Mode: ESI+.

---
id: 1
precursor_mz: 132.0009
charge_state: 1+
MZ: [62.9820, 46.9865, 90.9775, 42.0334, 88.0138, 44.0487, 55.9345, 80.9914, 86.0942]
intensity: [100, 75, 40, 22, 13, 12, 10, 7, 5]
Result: Likely inorganic or metal-containing ion. It comes off at 51 s.

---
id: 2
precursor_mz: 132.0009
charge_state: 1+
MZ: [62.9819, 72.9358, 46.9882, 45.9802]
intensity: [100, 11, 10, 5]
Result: Likely inorganic or metal-containing ion. It comes off at 51 s.

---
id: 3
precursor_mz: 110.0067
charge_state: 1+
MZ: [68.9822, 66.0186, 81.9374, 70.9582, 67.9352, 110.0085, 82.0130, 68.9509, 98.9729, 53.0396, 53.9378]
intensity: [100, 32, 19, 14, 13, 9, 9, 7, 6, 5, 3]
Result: Likely inorganic or metal-containing ion. A better scan would help confirm this. It comes off at 51 s.

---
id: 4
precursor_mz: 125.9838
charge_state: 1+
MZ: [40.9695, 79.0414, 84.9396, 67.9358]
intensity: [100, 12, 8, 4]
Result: Likely inorganic or metal-containing ion. It comes off at 52 s.

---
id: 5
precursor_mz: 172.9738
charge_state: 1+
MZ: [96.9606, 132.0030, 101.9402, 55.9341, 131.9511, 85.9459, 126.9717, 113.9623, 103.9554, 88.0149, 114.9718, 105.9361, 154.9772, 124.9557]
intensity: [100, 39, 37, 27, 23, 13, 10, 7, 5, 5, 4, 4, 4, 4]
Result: Likely inorganic or metal-containing ion. It comes off at 52 s.

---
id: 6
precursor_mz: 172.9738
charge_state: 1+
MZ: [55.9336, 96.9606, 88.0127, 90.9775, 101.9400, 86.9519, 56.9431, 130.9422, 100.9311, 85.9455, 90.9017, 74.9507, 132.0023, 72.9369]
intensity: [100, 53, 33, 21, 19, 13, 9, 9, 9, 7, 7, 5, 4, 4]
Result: Likely inorganic or metal-containing ion. It comes off at 52 s.

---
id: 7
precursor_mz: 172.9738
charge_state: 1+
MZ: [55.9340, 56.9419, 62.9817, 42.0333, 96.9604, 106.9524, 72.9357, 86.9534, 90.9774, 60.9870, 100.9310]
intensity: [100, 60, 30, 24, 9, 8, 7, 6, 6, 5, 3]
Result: Likely inorganic or metal-containing ion. It comes off at 52 s.

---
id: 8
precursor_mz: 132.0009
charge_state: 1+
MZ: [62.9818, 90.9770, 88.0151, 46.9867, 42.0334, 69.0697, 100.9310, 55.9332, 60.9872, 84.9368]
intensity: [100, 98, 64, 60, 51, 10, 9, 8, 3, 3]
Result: Likely inorganic or metal-containing ion. It comes off at 53 s.

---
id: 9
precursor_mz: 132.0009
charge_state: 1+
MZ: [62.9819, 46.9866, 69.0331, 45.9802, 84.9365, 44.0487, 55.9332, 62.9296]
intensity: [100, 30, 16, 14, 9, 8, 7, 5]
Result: Likely inorganic or metal-containing ion. It comes off at 53 s.

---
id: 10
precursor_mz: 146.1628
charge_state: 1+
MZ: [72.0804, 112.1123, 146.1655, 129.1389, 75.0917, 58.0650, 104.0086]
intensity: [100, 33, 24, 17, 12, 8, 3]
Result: Low-mass fragments fit 72.0804 C4H10N+. It comes off at 53 s.

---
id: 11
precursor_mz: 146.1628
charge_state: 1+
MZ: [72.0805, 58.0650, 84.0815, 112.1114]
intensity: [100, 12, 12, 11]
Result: No confident match or formula. It comes off at 53 s.

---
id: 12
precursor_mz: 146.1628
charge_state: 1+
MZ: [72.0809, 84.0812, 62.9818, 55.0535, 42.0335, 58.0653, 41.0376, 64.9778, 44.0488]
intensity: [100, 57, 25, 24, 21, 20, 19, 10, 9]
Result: Low-mass fragments fit 44.0488 C2H6N+. It comes off at 53 s.

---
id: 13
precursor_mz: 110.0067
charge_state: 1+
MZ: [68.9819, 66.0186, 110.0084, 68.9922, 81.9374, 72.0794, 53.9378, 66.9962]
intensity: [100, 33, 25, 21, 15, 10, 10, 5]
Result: Likely inorganic or metal-containing ion. A better scan would help confirm this. It comes off at 53 s.

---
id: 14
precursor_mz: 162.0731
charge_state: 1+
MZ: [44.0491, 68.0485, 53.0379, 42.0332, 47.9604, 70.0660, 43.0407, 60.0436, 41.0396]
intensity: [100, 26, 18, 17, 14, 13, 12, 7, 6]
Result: No annotation. It comes off at 54 s.

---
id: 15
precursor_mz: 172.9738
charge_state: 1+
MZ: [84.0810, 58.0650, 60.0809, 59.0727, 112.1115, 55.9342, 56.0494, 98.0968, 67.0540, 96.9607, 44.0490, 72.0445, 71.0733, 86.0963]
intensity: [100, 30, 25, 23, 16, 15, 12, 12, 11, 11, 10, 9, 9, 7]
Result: Likely inorganic or metal-containing ion. A better scan would help confirm this. It comes off at 55 s.

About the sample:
Species: Penicillium atrosanguineum
Mass spectrometer: 6545 Q-TOF LC/MS
Preparation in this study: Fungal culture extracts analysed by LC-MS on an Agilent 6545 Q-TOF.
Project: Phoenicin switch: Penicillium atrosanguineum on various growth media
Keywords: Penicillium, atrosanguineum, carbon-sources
